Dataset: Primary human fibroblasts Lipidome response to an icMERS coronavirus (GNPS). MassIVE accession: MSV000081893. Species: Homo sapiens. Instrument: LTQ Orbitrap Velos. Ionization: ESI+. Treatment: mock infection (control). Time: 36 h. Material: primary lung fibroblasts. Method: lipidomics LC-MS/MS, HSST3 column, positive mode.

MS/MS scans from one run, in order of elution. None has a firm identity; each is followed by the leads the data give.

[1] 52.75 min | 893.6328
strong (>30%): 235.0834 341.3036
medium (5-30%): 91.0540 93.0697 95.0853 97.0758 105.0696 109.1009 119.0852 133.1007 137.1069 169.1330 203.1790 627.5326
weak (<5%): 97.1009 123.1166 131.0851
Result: By mass alone: 137.1069 C8H13N2+, 133.1007 C10H13+, 119.0852 C9H11+, 109.1009 C8H13+, 105.0696 C8H9+, 97.0758 C5H9N2+, 95.0853 C7H11+, 93.0697 C7H9+, 91.0540 C7H7+.

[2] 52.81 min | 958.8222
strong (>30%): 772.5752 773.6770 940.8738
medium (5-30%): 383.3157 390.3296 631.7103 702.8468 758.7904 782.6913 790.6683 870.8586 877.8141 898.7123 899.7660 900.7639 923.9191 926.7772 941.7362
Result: Ion formula probably C56H112NO10+. Another ion of the same compound would help confirm this. Much of the strong signal is not assigned to this ion.

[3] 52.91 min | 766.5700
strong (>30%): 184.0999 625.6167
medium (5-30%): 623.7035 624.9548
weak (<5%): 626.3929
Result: Ion formula probably C44H81NO7P+. Estimated probability 0.67.
Fragment ions: 625.6167 C43H79NO+•

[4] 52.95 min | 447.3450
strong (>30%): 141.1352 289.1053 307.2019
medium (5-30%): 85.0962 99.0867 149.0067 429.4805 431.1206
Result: Ion formula probably C28H47O4+. A better scan would help confirm this. Much of the strong signal is not assigned to this ion.

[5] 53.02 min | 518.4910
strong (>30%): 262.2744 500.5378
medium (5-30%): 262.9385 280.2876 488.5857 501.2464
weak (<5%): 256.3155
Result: Ion formula C34H64NO2+; adduct and structure open. A better scan would help confirm this. Much of the strong signal is not assigned to this ion.

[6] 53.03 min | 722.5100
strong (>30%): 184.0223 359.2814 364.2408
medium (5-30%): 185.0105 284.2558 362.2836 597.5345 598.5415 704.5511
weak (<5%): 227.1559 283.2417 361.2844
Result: Ion formula probably C41H73NO7P+. A better scan would help confirm this. Estimated probability 0.85.
Fragment ions: 283.2417 C21H31+ | 284.2558 C17H34NO2+ | 359.2814 C23H37NO2+• | 362.2836 C26H36N+

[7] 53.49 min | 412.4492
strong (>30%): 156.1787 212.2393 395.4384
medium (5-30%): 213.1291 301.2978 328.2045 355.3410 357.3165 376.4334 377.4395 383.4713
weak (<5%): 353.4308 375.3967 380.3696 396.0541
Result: Ion formula C27H58NO+; adduct and structure open. A better scan would help confirm this. Much of the strong signal is not assigned to this ion.

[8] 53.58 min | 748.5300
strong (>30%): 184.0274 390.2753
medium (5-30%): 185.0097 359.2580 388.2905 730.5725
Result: Ion formula probably C43H75NO7P+. Estimated probability 0.89.
Fragment ions: 184.0274 C8H9O3P+• | 359.2580 C23H35O3+ | 390.2753 C20H41NO4P+

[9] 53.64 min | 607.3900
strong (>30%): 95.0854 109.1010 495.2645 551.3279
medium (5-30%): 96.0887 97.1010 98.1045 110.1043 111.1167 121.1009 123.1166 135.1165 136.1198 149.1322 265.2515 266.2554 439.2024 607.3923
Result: C38H56O4P+; most likely C38H55O4P as [M+H]+. No structure assigned. Estimated probability 0.80.
Possible structures for C38H55O4P [M+H]+ (probability): CC(C)(C)c1ccc(OP(=O)(Oc2ccc(C(C)(C)C)cc2C(C)(C)C)Oc2ccc(C(C)(C)C)cc2C(C)(C)C)cc1 (in silico) (0.15) | (2-tert-butylphenyl) bis(2,4-ditert-butylphenyl) phosphate, CC(C)(C)c1ccc(OP(=O)(Oc2ccccc2C(C)(C)C)Oc2ccc(C(C)(C)C)cc2C(C)(C)C)c(C(C)(C)C)c1 (0.06) | other (0.79)
Fragment ions: 95.0854 C7H11+ | 97.1010 C7H13+ | 109.1010 C8H13+ | 111.1167 C8H15+ | 121.1009 C9H13+ | 123.1166 C9H15+ | 135.1165 C10H15+ | 149.1322 C11H17+ | 265.2515 C18H33O+ | 439.2024 C26H32O4P+ | 495.2645 C30H40O4P+ | 551.3279 C34H48O4P+ (loss of C4H8) | 607.3923 C38H56O4P+ (precursor)

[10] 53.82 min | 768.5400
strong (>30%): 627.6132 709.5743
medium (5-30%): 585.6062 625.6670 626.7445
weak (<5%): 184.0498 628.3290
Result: Ion formula probably C43H77NO8P+. The selected precursor is its M+2 isotope peak.

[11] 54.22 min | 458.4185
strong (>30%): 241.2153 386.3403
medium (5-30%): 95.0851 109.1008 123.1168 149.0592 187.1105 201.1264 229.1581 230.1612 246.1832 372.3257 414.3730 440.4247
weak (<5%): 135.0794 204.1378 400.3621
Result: C27H56NO4+; most likely C27H52O4 as [M+NH4]+. No structure assigned. Estimated probability 0.83.
Possible structures for C27H52O4 [M+NH4]+ (probability): 2-dodecanoyloxypropyl dodecanoate, CCCCCCCCCCCC(=O)OCC(C)OC(=O)CCCCCCCCCCC (0.30) | 3-dodecanoyloxypropyl dodecanoate, CCCCCCCCCCCC(=O)OCCCOC(=O)CCCCCCCCCCC (0.07) | other (0.63)
Fragment ions: 95.0851 C7H11+ | 109.1008 C8H13+ | 123.1168 C9H15+ | 135.0794 C9H11O+ | 241.2153 C15H29O2+

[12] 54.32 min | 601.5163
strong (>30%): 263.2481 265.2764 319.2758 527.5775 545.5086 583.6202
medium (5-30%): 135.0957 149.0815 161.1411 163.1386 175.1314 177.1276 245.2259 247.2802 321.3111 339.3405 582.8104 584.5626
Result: Ion formula probably C39H69O4+. A better scan would help confirm this. Much of the strong signal is not assigned to this ion.

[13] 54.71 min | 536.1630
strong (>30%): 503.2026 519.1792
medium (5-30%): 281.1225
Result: Likely siloxane background ion. A better scan would help confirm this. Estimated probability 0.93.

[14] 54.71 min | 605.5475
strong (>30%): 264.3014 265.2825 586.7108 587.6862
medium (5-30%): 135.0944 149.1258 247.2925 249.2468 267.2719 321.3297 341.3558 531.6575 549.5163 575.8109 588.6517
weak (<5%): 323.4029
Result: Ion formula C39H73O4+; adduct and structure open. A better scan would help confirm this. Much of the strong signal is not assigned to this ion.

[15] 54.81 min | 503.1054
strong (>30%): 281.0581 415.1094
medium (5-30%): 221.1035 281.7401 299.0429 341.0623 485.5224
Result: Likely siloxane background ion. A better scan would help confirm this. Estimated probability 0.93.

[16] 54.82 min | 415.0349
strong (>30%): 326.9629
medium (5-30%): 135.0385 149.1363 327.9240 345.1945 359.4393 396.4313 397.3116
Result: Likely inorganic or metal-containing ion. A better scan would help confirm this. Estimated probability 0.78.

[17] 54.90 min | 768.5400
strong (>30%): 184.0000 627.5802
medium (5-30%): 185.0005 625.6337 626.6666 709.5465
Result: Ion formula probably C43H77NO8P+. The selected precursor is its M+2 isotope peak.

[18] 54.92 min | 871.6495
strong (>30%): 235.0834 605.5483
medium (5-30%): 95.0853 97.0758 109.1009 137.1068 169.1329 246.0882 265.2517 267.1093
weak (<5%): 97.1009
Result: By mass alone: 137.1068 C8H13N2+, 109.1009 C8H13+, 97.0758 C5H9N2+, 95.0853 C7H11+.

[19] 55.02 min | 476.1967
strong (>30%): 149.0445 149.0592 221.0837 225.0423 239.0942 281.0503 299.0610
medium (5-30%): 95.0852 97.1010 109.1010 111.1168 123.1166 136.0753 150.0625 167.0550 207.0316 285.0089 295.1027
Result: By mass alone: 123.1166 C9H15+, 111.1168 C8H15+, 109.1010 C8H13+, 97.1010 C7H13+, 95.0852 C7H11+.

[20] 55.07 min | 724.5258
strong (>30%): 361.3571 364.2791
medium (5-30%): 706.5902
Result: Ion formula probably C41H75NO7P+. A better scan would help confirm this.

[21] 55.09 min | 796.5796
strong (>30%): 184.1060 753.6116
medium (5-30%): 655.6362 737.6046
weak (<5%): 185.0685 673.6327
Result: Ion formula probably C45H83NO8P+. Much of the strong signal is not assigned to this ion.

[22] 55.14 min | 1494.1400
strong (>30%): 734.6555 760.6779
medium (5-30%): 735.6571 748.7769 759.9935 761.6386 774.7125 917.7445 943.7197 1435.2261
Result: Ion formula probably C80H164N2NaO16P2+. Another ion of the same compound would help confirm this. Much of the strong signal is not assigned to this ion.

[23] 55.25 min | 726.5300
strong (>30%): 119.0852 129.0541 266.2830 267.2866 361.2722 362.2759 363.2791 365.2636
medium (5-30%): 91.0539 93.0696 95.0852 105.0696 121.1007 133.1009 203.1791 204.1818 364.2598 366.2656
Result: Ion formula probably C41H75NO7P+. The selected precursor is its M+2 isotope peak. Estimated probability 0.75.

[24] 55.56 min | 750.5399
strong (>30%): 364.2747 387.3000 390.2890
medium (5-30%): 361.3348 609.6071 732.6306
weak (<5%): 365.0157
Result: Ion formula C43H77NO7P+; adduct and structure open. A better scan would help confirm this. Estimated probability 0.96.
Fragment ions: 361.3348 C24H43NO+• | 387.3000 C22H44O3P+

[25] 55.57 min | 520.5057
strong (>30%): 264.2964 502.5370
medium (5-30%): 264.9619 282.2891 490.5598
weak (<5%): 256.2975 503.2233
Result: Ion formula C34H66NO2+; adduct and structure open. A better scan would help confirm this. Much of the strong signal is not assigned to this ion.
